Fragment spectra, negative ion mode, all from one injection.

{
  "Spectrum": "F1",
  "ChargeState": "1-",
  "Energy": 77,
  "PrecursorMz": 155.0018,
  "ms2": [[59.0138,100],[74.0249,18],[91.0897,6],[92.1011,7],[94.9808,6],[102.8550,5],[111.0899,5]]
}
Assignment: Ion formula probably C3H7O5S-. Estimated probability 0.51. It comes off at 4.4 min.
Peaks:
- m/z 94.9808 CH3O3S- (C2H4O2 lost)
- m/z 59.0138 C2H3O2- (CH4O3S lost)
Possible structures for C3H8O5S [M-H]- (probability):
- methyl 1,2-dihydroxyethanesulfonate, COS(=O)(=O)C(O)CO (0.12)
- not listed (0.88)

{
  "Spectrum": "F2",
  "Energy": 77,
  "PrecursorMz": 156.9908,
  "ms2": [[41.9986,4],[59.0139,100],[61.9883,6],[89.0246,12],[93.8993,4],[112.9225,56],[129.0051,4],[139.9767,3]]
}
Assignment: Precursor loses H3PO4 to 59.0139. Small ions: 89.0246 C3H5O3-, 59.0139 C2H3O2-. The spectrum may be mixed. It comes off at 4.4 min.

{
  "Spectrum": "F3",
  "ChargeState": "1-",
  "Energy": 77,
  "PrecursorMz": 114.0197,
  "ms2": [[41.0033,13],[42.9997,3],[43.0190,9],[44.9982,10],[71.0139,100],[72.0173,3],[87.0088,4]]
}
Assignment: Precursor loses HNCO to 71.0139. Small ions: 71.0139 C3H3O2-, 43.0190 C2H3O-, 41.0033 C2HO-. The spectrum may be mixed. It comes off at 4.4 min.

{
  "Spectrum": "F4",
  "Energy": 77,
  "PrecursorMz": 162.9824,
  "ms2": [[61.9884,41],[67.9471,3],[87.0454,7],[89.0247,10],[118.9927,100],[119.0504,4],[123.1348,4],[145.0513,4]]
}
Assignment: Ion formula probably C3F5O2-. Estimated probability 0.87. It comes off at 4.4 min.
Peaks:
- m/z 118.9927 C2F5- (CO2 lost)

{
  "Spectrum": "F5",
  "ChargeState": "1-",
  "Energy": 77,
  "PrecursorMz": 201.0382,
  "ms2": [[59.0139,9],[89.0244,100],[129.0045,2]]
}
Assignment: C6H10NaO6-; most likely C6H12O6 as [M+Na-2H]-. No structure assigned. Another ion of the same compound would help confirm this. Estimated probability 0.88. It comes off at 4.5 min.
Peaks:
- m/z 89.0244 C3H5O3-
- m/z 59.0139 C2H3O2-

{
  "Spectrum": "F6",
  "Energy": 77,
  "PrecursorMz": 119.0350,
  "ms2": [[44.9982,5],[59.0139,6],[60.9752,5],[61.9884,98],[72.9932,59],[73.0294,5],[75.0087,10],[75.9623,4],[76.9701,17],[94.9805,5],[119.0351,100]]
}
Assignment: The ion is C4H7O4-. It comes off at 4.5 min.

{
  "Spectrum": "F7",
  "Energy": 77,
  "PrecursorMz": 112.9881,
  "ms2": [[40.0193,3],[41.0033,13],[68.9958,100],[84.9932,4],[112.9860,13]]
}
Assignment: C4HO4-; most likely C4H2O4 as [M-H]-. No structure assigned. It comes off at 4.5 min.

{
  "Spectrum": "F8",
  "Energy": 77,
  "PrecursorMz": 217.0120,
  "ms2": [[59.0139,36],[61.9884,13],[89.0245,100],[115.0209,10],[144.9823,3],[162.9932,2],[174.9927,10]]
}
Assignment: Ion formula probably C4H10O8P-. Another ion of the same compound would help confirm this. Estimated probability 0.51. The spectrum may be mixed. It comes off at 4.4 min.
Peaks:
- m/z 89.0245 C3H5O3-
- m/z 59.0139 C2H3O2-

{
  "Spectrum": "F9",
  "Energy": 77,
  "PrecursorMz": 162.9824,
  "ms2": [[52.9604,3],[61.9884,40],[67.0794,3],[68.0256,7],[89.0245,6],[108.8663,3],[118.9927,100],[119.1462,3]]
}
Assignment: Ion formula probably C3F5O2-. Estimated probability 0.87. It comes off at 4.5 min.
Peaks:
- m/z 118.9927 C2F5- (CO2 lost)

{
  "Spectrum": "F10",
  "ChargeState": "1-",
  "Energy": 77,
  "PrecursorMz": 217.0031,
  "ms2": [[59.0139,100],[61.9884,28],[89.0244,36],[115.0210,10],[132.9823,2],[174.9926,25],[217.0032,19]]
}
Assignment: Ranked ion formulas (unconfirmed): C4H11O6P2- 0.14. Precursor loses C2H2O to 174.9926. Small ions: 89.0244 C3H5O3-, 59.0139 C2H3O2-. It comes off at 4.5 min.

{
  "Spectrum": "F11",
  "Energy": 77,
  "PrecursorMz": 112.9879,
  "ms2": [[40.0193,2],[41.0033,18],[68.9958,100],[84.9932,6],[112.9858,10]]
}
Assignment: C4HO4-; most likely C4H2O4 as [M-H]-. No structure assigned. It comes off at 4.4 min.

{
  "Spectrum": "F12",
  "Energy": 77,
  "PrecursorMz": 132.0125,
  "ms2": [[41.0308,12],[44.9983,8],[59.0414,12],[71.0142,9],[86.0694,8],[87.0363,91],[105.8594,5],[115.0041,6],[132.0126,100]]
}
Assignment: Small ions: 71.0142 C3H3O2-. It comes off at 4.5 min.

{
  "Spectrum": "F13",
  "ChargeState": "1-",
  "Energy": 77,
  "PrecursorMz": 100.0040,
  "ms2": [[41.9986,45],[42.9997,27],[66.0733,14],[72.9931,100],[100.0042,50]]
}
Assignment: C3H2NO3-; most likely C3H3NO3 as [M-H]-. No structure assigned. Estimated probability 0.75. The spectrum may be mixed. It comes off at 4.4 min.
Peaks:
- m/z 100.0042 C3H2NO3- (precursor)
- m/z 72.9931 C2HO3- (HCN lost)
- m/z 41.9986 CNO- (C2H2O2 lost)

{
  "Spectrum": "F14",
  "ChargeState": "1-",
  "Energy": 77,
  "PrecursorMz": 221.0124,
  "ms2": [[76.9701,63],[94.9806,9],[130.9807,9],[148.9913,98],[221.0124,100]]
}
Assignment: Ranked ion formulas (unconfirmed): C7H9O6S- 0.86. Top candidate: [M-H]- of C7H10O6S. Under C7H9O6S-: peaks explained: 148.9913 C4H5O4S-, 130.9807 C4H3O3S-, 94.9806 CH3O3S-, 76.9701 CHO2S-. It comes off at 4.5 min.

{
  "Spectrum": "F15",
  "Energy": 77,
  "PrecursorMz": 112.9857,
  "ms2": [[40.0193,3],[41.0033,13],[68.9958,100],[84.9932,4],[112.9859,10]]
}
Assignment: Likely Trifluoroacetic acid, O=C(O)C(F)(F)F (C2HF3O2, [M-H]-). Class: Carboxylic acids and derivatives. Estimated probability 0.81. It comes off at 4.5 min.
Peaks:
- m/z 112.9859 C2F3O2- (precursor)
- m/z 68.9958 CF3- (CO2 lost)
Possible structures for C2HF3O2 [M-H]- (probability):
- Trifluoroacetic acid, O=C(O)C(F)(F)F (0.81)
- not listed (0.19)

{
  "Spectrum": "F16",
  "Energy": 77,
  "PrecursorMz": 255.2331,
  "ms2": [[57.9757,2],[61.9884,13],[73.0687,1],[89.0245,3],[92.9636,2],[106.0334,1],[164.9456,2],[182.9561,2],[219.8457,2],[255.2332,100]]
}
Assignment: Ion formula probably C16H31O2-. It comes off at 4.5 min.

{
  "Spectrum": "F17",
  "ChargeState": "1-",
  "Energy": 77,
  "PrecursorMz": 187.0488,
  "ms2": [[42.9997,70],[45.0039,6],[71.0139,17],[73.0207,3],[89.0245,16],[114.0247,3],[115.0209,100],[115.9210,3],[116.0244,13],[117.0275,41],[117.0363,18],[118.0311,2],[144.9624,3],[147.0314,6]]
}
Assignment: Small ions: 71.0139 C3H3O2-. The spectrum may be mixed. It comes off at 4.4 min.

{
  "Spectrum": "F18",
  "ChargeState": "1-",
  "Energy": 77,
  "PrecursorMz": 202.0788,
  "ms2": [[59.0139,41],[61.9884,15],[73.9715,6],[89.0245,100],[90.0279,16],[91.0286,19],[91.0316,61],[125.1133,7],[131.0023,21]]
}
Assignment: No annotation. It comes off at 4.5 min.

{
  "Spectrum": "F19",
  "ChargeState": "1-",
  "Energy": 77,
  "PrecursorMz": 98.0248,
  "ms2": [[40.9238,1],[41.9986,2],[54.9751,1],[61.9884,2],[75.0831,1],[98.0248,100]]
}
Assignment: The ion is C4H4NO2-. It comes off at 4.4 min.

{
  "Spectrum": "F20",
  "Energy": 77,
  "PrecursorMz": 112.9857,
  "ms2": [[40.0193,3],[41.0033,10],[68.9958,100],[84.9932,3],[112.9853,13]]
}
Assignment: Likely Trifluoroacetic acid, O=C(O)C(F)(F)F (C2HF3O2, [M-H]-). Class: Carboxylic acids and derivatives. A better scan would help confirm this. Estimated probability 0.78. It comes off at 4.4 min.
Peaks:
- m/z 112.9853 C2F3O2- (precursor)
- m/z 68.9958 CF3- (CO2 lost)
Possible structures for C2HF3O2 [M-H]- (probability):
- Trifluoroacetic acid, O=C(O)C(F)(F)F (0.78)
- not listed (0.22)

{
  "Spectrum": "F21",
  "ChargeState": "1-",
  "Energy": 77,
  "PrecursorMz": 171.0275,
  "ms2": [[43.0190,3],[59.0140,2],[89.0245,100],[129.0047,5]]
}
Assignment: C5H8NaO5-; most likely C4H8O3 as [M-H+HCOONa]-. No structure assigned. Another ion of the same compound would help confirm this. Estimated probability 0.80. It comes off at 4.4 min.
Peaks:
- m/z 89.0245 C3H5O3- (C2H3NaO2 lost)

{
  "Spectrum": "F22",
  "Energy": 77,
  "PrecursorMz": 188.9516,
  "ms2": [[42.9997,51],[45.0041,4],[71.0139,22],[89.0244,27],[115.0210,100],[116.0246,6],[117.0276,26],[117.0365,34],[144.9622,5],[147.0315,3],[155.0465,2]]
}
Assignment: C7H3Cl2O2-; most likely C7H4Cl2O2 as [M-H]-. No structure assigned. The spectrum may be mixed. It comes off at 4.6 min.

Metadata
Organism: Mus musculus
Mass spectrometer: Thermo orbitrap exploris 240
Material: differentiated brown adipocytes
Time: 24 h
Treatment: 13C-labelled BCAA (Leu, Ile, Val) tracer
Genotype: control (empty vector)
Sample: Cell; chromatography: HILIC; ACQUITY UPLC BEH Amide (100 × 2.1mm, 1.7um)
Data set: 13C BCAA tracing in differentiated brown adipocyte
